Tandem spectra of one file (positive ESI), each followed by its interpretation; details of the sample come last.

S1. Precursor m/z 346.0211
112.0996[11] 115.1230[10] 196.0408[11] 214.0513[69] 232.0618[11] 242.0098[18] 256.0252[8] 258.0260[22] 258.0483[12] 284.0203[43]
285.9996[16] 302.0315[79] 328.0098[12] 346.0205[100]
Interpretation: Losses from the precursor: H2O to 328.0098, CO2 to 302.0315, C2H4O2 to 285.9996. Small ions: 115.1230 C6H15N2+. tR 2.3 min.

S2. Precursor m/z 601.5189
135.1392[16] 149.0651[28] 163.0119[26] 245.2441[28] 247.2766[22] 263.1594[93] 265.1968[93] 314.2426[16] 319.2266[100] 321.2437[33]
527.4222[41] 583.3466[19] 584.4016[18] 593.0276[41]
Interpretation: Ion formula probably C39H69O4+. This scan alone may not settle the call. tR 15.0 min.

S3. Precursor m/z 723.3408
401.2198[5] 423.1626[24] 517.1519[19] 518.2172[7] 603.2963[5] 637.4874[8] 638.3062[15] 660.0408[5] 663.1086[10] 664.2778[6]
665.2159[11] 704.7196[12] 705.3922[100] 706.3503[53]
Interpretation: Ion formula probably C35H58NaO10P2+. This ion alone may not settle the call. tR 8.6 min.

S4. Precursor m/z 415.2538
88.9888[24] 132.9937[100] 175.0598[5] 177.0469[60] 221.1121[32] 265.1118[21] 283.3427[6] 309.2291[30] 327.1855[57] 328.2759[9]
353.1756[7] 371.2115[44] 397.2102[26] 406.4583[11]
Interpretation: Composition C18H39O10+; not identified further. This scan alone may not settle the call. Much of the strong signal is not assigned to this ion. tR 2.5 min.

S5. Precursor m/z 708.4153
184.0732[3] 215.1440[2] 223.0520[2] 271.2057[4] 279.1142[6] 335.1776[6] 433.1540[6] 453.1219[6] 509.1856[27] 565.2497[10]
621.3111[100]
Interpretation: Candidate ion formulas, none certain: C38H64NO7P2+ 0.34. tR 12.0 min.

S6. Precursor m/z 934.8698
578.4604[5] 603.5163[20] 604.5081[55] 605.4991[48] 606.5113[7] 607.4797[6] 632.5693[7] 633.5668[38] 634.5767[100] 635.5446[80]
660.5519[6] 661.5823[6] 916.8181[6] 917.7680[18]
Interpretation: Composition C59H114NO6+; not identified further. Likely class: Glycerolipids. The selected precursor is its M+2 isotope peak. tR 28.8 min.

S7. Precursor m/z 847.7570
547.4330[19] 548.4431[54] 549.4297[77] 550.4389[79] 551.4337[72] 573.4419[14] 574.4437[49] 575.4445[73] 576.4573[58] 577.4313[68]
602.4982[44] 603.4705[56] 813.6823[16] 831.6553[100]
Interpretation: Ion formula probably C53H100NO6+. The selected precursor is its M+1 isotope peak. tR 27.0 min.

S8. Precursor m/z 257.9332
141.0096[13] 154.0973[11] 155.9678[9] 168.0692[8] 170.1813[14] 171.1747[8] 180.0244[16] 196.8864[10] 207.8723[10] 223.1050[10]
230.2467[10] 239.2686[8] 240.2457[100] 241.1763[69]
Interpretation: No confident match or formula. tR 0.8 min.

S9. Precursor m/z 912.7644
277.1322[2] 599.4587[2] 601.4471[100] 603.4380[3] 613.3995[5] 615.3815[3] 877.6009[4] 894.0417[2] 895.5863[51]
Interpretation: Ion formula probably C57H102NO7+. tR 26.2 min.
Assigned peaks: 601.4471 C37H61O6+

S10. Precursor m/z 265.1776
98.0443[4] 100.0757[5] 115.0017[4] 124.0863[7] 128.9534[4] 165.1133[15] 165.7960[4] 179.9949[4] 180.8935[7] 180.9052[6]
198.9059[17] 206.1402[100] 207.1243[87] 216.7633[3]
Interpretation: Candidate ion formulas, none certain: C12H21N6O+ 0.08. Small ions: 165.1133 C8H13N4+, 124.0863 C6H10N3+, 100.0757 C5H10NO+. tR 1.3 min.

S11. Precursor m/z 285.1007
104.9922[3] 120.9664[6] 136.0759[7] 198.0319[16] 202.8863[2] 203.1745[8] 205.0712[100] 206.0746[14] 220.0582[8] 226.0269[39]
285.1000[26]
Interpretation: Losses from the precursor: C3H9N to 226.0269. Small ions: 136.0759 C8H10NO+. tR 2.7 min.

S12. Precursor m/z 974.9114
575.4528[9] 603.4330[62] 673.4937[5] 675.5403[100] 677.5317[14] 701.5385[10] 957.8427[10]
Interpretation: Ion formula probably C62H120NO6+. Much of the strong signal is not assigned to this ion. tR 29.6 min.

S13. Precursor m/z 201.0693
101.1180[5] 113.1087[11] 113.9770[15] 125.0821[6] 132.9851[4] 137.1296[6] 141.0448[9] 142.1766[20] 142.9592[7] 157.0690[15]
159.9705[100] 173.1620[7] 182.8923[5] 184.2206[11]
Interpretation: Small ions: 125.0821 C5H9N4+. tR 5.2 min.

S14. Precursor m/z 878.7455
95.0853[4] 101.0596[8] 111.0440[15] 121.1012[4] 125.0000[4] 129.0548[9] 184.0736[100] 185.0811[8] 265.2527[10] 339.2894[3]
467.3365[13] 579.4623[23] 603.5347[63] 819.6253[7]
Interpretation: Small ions: 129.0548 C6H9O3+, 111.0440 C6H7O2+, 101.0596 C5H9O2+. tR 25.6 min.

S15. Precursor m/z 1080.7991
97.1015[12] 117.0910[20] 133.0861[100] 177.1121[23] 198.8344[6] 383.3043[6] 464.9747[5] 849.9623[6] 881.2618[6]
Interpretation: C54H114NO19+; most likely C54H110O19 as [M+NH4]+. No structure assigned. Likely class: Organooxygen compounds. tR 10.8 min.
Assigned peaks: 177.1121 C8H17O4+ | 133.0861 C6H13O3+ | 117.0910 C6H13O2+ | 97.1015 C7H13+
Candidates for C54H110O19 [M+NH4]+, with the chance of each: CCCCCCCCCCCCCCCCCCOCCOCCOCCOCCOCCOCCOCCOCCOCCOCCOCCOCCOCCOCCOCCOCCOCCOCCO 0.50 | not listed 0.50

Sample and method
Organism: Homo sapiens
Acquired on: LTQ Velos ETD
Method: LC-MS/MS lipidomics positive mode
Material: blood plasma
Clinical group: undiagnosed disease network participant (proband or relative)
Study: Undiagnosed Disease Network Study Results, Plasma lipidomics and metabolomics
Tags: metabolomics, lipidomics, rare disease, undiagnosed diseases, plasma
